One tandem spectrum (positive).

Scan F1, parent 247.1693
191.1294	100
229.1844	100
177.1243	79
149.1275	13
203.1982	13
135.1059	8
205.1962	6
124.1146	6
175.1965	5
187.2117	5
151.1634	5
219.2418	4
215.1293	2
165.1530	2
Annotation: The ion is C16H23O2+. A better scan would help confirm this. Much of the strong signal is not assigned to this ion. Observed at 11.2 min.

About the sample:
Organism or sample type: Homo sapiens
MS platform: LTQ Orbitrap Velos
Time: 0 h
Method: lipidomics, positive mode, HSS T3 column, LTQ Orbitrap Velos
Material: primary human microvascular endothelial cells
Treatment: mock infection
Extract: MPLEx chloroform phase (lipids)
Project: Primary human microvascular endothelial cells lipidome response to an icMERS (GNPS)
